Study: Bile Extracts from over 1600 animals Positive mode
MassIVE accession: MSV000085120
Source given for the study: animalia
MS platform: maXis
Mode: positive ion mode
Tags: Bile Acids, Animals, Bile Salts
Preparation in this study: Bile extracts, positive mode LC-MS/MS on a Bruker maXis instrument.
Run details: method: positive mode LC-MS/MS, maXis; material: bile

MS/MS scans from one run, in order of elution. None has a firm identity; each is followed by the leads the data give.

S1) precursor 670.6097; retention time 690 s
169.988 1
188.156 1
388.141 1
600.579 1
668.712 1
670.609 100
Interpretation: Best ion formula, uncertain: C42H81NNaO3+. Another ion of the same compound would help confirm this.

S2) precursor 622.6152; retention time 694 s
109.102 4
216.923 3
226.951 4
236.228 7
250.253 3
252.272 9
264.268 100 C18H34N+
265.236 6
265.265 13
265.280 13
266.271 6
280.308 4
282.276 19
283.280 4
292.301 7 C20H38N+
331.960 4
340.370 3
393.978 4
457.978 3
540.018 10
558.009 7
619.452 6
Interpretation: Probably Cer 40:1;O2, C40H79NO3, as [M+H]+.

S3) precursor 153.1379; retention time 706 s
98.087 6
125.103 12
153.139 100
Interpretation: Ion formula C9H17N2+; adduct and structure open. This scan alone may not settle the call.

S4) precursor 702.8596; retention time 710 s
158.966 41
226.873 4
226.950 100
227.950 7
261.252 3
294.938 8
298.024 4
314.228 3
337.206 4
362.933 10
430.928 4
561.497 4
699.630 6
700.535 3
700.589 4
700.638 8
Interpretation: Likely salt cluster ion: C7H14O21P2Na9+. This scan alone may not settle the call.

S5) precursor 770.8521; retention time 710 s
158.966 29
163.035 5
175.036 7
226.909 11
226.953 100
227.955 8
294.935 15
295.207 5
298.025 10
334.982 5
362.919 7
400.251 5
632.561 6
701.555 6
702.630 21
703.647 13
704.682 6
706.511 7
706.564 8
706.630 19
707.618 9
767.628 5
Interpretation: Likely salt cluster ion: C11H7O18F6Na10+. This scan alone may not settle the call.

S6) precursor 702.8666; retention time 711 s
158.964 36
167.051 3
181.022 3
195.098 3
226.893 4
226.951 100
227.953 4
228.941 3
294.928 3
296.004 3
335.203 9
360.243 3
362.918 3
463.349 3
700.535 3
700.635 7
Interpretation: Likely salt cluster ion: C10O10F15Na6+.

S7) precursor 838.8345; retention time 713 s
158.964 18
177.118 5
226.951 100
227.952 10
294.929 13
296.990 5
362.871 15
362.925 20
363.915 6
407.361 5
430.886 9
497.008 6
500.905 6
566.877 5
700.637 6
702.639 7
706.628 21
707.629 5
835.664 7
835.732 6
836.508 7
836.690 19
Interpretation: Likely salt cluster ion: C12H8O20F6Na11+. This scan alone may not settle the call.

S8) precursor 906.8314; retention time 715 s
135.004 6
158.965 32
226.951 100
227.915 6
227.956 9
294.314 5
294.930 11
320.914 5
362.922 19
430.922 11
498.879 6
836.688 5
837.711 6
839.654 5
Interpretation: Likely salt cluster ion: C13H13O26Na14+. This scan alone may not settle the call.

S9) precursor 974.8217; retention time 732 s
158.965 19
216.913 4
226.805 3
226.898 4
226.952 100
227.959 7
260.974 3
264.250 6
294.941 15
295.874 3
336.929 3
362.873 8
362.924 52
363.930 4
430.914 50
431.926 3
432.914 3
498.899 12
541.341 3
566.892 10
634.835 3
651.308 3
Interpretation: Likely salt cluster ion: C14H14O28Na15+.

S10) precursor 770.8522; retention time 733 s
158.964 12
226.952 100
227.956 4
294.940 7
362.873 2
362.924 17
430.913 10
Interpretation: Likely salt cluster ion: C11H7O18F6Na10+. This scan alone may not settle the call.

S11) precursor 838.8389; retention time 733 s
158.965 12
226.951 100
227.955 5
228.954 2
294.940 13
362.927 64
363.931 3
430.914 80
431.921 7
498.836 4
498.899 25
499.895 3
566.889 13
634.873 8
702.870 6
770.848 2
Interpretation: Likely salt cluster ion: C12H8O20F6Na11+.

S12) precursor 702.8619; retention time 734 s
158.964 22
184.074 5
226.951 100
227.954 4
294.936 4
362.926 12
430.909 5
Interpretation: Likely salt cluster ion: C7H14O21P2Na9+. This scan alone may not settle the call.

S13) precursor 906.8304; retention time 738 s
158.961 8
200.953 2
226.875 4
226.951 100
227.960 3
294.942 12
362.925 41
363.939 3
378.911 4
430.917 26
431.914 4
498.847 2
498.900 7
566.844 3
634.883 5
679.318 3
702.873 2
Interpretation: Likely salt cluster ion: C13H13O26Na14+. This scan alone may not settle the call.

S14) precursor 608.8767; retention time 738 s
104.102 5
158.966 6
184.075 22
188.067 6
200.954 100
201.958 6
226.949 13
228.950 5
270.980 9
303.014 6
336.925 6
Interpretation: Likely inorganic or metal-containing ion.

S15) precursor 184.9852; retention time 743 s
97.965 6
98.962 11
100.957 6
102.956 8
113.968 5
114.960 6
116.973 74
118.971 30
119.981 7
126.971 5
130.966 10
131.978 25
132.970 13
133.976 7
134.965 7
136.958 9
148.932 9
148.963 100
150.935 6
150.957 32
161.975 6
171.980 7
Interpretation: Likely inorganic or metal-containing ion.

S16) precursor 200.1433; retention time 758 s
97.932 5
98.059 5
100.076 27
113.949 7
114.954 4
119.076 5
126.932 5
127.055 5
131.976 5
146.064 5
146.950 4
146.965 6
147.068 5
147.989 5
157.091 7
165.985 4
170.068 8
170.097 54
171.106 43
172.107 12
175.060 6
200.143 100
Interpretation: Best ion formula, uncertain: C14H18N+.

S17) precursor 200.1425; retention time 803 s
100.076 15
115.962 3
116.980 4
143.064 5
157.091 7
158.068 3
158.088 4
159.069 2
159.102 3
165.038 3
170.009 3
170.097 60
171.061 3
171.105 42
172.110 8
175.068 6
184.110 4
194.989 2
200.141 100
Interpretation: Fragments with one fitting formula: 170.097 C12H12N+. Ranked ion formulas (unconfirmed): C14H18N+, score 0.67. The first would be C14H17N as [M+H]+.
